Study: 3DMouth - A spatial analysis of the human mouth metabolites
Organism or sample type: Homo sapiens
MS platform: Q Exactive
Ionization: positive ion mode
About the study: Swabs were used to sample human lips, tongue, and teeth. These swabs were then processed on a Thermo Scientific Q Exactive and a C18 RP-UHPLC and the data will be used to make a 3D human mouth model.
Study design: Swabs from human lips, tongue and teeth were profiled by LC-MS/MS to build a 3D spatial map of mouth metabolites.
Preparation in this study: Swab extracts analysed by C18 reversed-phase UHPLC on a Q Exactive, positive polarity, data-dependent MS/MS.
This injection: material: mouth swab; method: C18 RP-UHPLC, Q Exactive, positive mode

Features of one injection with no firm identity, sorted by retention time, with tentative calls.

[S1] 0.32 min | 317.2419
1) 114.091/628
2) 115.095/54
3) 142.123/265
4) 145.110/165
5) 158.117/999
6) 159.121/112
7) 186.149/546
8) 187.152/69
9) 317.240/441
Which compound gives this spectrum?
Tentative formulas, best first: C16H33N2O4+ 0.14. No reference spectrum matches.

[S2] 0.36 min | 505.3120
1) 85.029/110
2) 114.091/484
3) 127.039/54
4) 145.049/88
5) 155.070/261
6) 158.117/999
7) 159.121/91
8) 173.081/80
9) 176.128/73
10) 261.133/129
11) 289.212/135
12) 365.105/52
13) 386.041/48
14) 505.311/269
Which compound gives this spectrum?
Ion formula probably C24H45N2O9+.
Annotated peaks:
- 85.029 = C4H5O2+
- 114.091 = C6H12NO+
- 127.039 = C6H7O3+
- 145.049 = C6H9O4+
- 158.117 = C8H16NO2+
- 173.081 = C8H13O4+
- 176.128 = C8H18NO3+
- 261.133 = C12H21O6+
- 289.212 = C14H29N2O4+
- 505.311 = precursor

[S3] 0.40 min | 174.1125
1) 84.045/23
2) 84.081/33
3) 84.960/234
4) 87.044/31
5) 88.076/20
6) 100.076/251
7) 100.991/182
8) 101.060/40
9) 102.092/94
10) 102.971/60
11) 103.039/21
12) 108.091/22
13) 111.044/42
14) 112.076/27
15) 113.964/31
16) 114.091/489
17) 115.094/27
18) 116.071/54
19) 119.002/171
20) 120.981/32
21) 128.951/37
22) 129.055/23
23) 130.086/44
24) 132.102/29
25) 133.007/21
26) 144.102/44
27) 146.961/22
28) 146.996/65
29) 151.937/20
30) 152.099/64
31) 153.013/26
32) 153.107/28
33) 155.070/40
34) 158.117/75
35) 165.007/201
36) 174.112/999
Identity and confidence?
Likely formula C8H15NO3 ([M+H]+, ion C8H16NO3+).

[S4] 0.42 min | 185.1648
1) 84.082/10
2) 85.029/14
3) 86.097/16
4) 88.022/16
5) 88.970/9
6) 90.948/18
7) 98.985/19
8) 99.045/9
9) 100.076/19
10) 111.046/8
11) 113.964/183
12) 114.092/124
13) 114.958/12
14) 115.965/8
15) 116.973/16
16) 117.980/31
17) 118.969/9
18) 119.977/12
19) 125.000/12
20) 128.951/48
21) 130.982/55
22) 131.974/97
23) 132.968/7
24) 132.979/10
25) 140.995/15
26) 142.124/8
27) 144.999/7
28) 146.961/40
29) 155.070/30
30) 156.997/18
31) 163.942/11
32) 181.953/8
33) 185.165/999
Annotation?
Ion formula probably C10H21N2O+.

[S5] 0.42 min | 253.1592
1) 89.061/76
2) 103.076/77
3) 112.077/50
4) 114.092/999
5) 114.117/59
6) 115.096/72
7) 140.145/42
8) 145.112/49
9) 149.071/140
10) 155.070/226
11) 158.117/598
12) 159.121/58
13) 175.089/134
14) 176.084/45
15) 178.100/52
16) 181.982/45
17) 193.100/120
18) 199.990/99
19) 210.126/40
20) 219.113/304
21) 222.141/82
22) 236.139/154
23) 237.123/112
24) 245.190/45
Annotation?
Ion formula probably C13H21N2O3+.
Annotated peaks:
- 103.076 = C5H11O2+
- 112.077 = C6H10NO+
- 114.092 = C6H12NO+
- 140.145 = C9H18N+
- 149.071 = C8H9N2O+
- 158.117 = C8H16NO2+
- 175.089 = C10H11N2O+
- 193.100 = C10H13N2O2+
- 219.113 = C12H15N2O2+
- 237.123 = C12H17N2O3+

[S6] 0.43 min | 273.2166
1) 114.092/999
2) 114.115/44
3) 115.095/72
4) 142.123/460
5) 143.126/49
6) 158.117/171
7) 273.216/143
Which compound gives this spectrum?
Tentative formulas, best first: C14H29N2O3+ 0.33. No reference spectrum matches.

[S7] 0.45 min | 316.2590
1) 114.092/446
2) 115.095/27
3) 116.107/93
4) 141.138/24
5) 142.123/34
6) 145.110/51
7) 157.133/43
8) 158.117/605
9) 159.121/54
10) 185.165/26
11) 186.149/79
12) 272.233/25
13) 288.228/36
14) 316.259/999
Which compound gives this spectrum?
Tentative formulas, best first: C16H34N3O3+ 0.46. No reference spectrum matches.

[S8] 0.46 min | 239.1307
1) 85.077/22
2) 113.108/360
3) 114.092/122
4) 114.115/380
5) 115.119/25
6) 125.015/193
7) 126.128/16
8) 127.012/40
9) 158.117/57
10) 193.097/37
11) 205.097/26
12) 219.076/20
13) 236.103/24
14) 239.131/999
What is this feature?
By mass alone: 113.108 C6H13N2+, 85.077 C4H9N2+. No formula scored well. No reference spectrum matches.

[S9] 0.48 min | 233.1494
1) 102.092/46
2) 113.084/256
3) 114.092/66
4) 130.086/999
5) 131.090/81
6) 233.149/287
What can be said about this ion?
Likely formula C10H20N2O4 ([M+H]+, ion C10H21N2O4+).
Ranked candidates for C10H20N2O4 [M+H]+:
- [O-][N+]1(CC[N+]2([O-])CCOCC2)CCOCC1 (in silico) 12%
- none of these 88%
Annotated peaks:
- 102.092 = C5H12NO+
- 114.092 = C6H12NO+
- 130.086 = C6H12NO2+
- 233.149 = precursor

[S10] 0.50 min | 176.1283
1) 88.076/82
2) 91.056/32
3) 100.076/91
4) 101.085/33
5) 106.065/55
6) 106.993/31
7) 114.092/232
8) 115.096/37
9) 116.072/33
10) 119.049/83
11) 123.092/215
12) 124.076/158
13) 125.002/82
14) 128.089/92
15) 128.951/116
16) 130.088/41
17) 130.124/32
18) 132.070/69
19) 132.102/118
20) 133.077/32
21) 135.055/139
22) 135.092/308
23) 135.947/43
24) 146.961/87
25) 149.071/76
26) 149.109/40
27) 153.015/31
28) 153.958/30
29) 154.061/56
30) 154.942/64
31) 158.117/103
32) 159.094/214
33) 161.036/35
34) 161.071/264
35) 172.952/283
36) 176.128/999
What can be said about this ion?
Ion formula C8H18NO3+; adduct and structure open. A better scan would help confirm this.

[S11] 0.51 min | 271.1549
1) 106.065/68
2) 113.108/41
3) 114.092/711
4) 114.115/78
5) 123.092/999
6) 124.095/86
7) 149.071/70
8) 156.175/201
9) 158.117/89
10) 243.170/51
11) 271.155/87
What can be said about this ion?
Likely formula C15H18N4O ([M+H]+, ion C15H19N4O+).
Ranked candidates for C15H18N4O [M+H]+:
- 1,3-bis(5-amino-2-methylphenyl)urea, Cc1ccc(N)cc1NC(=O)Nc1cc(N)ccc1C 36%
- 1,3-bis(3-amino-4-methylphenyl)urea, Cc1ccc(NC(=O)Nc2ccc(C)c(N)c2)cc1N 9%
- 1,3-bis(3-amino-2-methylphenyl)urea, Cc1c(N)cccc1NC(=O)Nc1cccc(N)c1C 4%
- none of these 51%
Annotated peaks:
- 106.065 = C7H8N+
- 113.108 = C6H13N2+
- 114.092 = C6H12NO+
- 123.092 = C7H11N2+
- 149.071 = C8H9N2O+
- 271.155 = precursor

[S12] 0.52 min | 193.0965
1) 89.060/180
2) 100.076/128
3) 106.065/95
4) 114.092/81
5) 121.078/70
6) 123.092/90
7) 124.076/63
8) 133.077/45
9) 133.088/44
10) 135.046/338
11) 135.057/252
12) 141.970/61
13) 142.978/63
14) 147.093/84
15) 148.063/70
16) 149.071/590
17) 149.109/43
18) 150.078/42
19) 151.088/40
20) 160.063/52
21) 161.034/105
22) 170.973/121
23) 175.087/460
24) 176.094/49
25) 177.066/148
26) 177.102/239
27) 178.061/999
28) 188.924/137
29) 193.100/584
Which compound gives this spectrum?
Likely formula C10H12N2O2 ([M+H]+, ion C10H13N2O2+).
Annotated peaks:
- 100.076 = C5H10NO+
- 106.065 = C7H8N+
- 121.078 = C7H9N2+
- 123.092 = C7H11N2+
- 124.076 = C7H10NO+
- 133.077 = C8H9N2+
- 135.046 = C8H7O2+
- 135.057 = C7H7N2O+
- 147.093 = C9H11N2+
- 149.071 = C8H9N2O+
- 149.109 = C9H13N2+
- 151.088 = C8H11N2O+
- 175.087 = C10H11N2O+
- 177.066 = C9H9N2O2+
- 193.100 = precursor

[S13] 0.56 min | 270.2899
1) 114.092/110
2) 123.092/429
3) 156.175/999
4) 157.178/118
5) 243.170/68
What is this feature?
Ion formula probably C16H36N3+.
Annotated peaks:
- 156.175 = C10H22N+

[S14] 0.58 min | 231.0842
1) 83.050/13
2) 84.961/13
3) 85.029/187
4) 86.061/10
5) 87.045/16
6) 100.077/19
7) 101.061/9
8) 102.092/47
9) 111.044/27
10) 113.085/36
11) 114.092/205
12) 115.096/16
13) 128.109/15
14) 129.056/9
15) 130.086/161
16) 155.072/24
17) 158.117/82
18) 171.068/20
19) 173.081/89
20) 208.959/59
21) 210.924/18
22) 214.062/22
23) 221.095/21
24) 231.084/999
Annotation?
Likely formula C9H12N4O2 ([M+Na]+, ion C9H12N4NaO2+). A better scan would help confirm this.
Annotated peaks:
- 83.050 = C5H7O+
- 85.029 = C4H5O2+
- 86.061 = C4H8NO+
- 87.045 = C4H7O2+
- 100.077 = C5H10NO+
- 101.061 = C5H9O2+
- 111.044 = C6H7O2+
- 114.092 = C6H12NO+
- 171.068 = C9H7N4+
- 173.081 = C7H10N4Na+
- 231.084 = precursor

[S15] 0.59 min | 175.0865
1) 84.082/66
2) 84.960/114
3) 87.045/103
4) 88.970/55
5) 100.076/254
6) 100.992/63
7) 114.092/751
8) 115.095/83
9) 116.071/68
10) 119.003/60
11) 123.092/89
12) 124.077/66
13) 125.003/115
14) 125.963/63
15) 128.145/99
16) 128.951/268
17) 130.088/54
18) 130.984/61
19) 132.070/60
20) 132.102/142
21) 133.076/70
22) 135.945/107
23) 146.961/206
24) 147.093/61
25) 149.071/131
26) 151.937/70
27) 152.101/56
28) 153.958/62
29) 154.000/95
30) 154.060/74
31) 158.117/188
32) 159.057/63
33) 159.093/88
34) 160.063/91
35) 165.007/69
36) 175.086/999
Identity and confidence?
Ion formula C10H11N2O+; adduct and structure open. Possibly formed in the source.

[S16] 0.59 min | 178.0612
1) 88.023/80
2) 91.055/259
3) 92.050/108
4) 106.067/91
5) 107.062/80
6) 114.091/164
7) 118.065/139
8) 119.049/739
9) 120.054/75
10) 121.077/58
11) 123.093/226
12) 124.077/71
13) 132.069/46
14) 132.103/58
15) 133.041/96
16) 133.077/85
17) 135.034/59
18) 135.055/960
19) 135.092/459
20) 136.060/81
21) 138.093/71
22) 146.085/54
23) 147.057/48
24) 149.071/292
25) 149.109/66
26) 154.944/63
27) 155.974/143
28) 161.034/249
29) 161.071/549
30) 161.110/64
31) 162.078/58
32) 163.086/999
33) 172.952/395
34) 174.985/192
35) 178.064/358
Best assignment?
Likely formula C8H7N3O2 ([M+H]+, ion C8H8N3O2+).
